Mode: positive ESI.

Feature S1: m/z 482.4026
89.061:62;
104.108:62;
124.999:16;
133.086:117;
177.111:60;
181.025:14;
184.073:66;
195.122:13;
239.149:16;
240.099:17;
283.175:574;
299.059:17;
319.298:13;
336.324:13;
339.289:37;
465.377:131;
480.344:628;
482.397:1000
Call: Precursor loses NH3 to 465.377. By mass alone: 104.108 C5H14NO+, 89.061 C4H9O2+. RT 2.0 min.

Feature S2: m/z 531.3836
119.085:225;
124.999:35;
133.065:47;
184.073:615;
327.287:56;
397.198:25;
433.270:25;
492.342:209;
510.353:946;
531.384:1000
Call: By mass alone: 119.085 C9H11+. Candidate ion formulas, none certain: C27H56NaO8+, score 0.10. RT 2.1 min.

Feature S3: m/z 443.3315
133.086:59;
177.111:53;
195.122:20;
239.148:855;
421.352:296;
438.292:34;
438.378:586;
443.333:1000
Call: Best ion formula, uncertain: C23H48NaO6+. This ion alone may not settle the call. RT 2.1 min.

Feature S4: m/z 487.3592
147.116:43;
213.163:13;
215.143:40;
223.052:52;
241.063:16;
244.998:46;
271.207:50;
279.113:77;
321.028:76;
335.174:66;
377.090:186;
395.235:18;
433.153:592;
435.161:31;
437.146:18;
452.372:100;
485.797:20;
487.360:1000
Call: Composition C25H52NaO7+; not identified further. This ion alone may not settle the call. RT 2.1 min.

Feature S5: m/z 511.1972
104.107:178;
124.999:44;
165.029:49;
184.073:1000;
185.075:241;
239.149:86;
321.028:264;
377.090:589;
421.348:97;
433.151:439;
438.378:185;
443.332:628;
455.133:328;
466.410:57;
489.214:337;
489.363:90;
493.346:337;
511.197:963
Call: Precursor loses C6H6 to 433.151. By mass alone: 104.107 C5H14NO+. RT 2.1 min.

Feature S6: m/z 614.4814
89.061:16;
133.086:64 "C6H13O3+";
177.111:37 "C8H17O4+";
184.072:11;
221.137:11 "C10H21O5+";
327.200:10;
371.226:21 "C16H35O9+";
415.252:249 "C18H39O10+";
485.263:13;
544.334:22;
554.357:8;
570.454:44;
572.368:106;
572.461:11;
597.455:27 "C31H65O10+ (loss of NH3)";
612.514:5;
614.481:1000 "C31H68NO10+ precursor"
Call: Likely formula C31H64O10 ([M+NH4]+, ion C31H68NO10+). RT 1.9 min.
Chance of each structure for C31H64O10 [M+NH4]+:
CCCCCCCCCCCCCOCCOCCOCCOCCOCCOCCOCCOCCOCCO (5%)
CCCCCCCC(CCCCC)OCCOCCOCCOCCOCCOCCOCCOCCOCCO (5%)
CCCCCCCCCCCC(C)OCCOCCOCCOCCOCCOCCOCCOCCOCCO (in silico) (3%)
something else (87%)

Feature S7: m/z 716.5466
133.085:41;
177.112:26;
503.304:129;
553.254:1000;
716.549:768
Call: Likely formula C36H74O12 ([M+NH4]+, ion C36H78NO12+). Much of the strong signal is not assigned to this ion. RT 2.2 min.

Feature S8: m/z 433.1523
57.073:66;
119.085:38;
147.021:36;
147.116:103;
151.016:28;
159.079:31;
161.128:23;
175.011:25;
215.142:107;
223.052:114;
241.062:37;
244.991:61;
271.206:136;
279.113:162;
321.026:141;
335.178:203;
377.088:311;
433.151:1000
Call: Precursor loses H3PO4 to 335.178. By mass alone: 147.116 C11H15+, 119.085 C9H11+. RT 2.1 min.

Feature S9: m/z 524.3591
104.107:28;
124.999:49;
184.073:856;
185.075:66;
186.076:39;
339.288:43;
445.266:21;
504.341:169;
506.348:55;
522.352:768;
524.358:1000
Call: Composition C26H53NO7P+; not identified further. Class: Glycerophospholipids. What was isolated is the M+2 isotope of that ion. RT 1.8 min.

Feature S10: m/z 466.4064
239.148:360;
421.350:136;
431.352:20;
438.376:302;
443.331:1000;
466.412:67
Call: Precursor loses C2H4 to 438.376, C2H7N to 421.350. RT 2.1 min.

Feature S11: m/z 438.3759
55.060:56;
89.060:59;
133.087:495;
142.028:36;
151.096:63 "C6H15O4+";
155.008:83;
177.111:40;
239.148:1000 "C10H23O6+";
266.284:675;
284.291:230;
319.195:180;
337.203:237;
378.233:103;
385.341:60;
420.289:253;
421.328:47;
421.353:401 "C23H49O6+ (loss of NH3)";
438.373:627
Call: Likely formula C23H48O6 ([M+NH4]+, ion C23H52NO6+). This scan alone may not settle the call. RT 2.0 min.
Chance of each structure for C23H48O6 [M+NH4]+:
2-[2-[2-[2-(2-tridecoxyethoxy)ethoxy]ethoxy]ethoxy]ethanol, CCCCCCCCCCCCCOCCOCCOCCOCCOCCO (12%)
CCCCCCCCCCCC(C)OCCOCCOCCOCCOCCO (in silico) (4%)
something else (84%)

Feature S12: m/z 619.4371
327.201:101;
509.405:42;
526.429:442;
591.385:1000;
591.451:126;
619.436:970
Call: Best ion formula, uncertain: C31H64NaO10+. This ion alone may not settle the call. Much of the strong signal is not assigned to this ion. RT 2.0 min.

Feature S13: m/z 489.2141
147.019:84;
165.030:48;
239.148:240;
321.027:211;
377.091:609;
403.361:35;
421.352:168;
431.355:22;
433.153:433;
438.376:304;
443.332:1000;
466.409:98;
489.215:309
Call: Best ion formula, uncertain: C23H39O7P2+. This ion alone may not settle the call. RT 2.1 min.

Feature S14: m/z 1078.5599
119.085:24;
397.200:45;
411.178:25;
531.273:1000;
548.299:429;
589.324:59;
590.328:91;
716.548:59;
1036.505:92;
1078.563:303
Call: Best ion formula, uncertain: C66H80NO12+. This ion alone may not settle the call. Much of the strong signal is not assigned to this ion. RT 2.2 min.

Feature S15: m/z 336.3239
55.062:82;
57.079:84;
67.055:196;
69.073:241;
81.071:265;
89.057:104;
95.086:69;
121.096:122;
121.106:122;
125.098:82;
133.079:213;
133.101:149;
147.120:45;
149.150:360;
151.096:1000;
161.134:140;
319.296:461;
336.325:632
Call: By mass alone: 133.101 C10H13+, 121.096 C4H13N2O2+, 95.086 C7H11+, 67.055 C5H7+. RT 2.0 min.

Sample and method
Run type: pooled QC
Study: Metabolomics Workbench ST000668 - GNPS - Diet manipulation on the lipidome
